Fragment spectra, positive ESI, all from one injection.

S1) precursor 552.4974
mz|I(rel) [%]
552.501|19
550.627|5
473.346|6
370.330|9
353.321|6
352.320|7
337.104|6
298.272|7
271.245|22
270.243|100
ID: Candidate ion formulas, none certain: C34H66NO4+ 0.28. RT = 9.8 min

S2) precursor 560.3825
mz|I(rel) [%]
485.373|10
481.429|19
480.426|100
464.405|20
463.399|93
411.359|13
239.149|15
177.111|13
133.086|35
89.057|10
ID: Ion formula probably C29H54NO9+. The call may need more than this one scan. Some main peaks are unassigned, so the spectrum may be mixed. RT = 8.1 min

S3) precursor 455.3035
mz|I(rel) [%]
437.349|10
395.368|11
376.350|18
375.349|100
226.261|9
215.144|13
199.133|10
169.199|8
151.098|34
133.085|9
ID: Unassigned. RT = 7.9 min

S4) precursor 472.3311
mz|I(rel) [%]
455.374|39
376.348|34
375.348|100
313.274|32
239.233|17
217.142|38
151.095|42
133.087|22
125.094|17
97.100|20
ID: Not annotated. RT = 7.9 min

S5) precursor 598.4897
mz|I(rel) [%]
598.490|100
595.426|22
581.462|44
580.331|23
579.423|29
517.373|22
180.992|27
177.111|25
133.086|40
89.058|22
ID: Mass differences fit NH3 to 581.462. Ion formula probably C31H68NO9+. RT = 7.8 min

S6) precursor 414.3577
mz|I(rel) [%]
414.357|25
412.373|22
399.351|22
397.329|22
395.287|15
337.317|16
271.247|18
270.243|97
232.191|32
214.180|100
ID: Mass differences fit NH3 to 397.329. Ion formula probably C24H48NO4+. RT = 7.7 min

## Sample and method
Organism or sample type: Homo sapiens
Mass spectrometer: maXis
Preparation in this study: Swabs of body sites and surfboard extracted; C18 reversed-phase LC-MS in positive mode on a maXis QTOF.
Sample metadata: method: C18 reversed phase, positive mode, maXis; material: skin swab: Naval
Data set: Surferbiome Ireland
Accession: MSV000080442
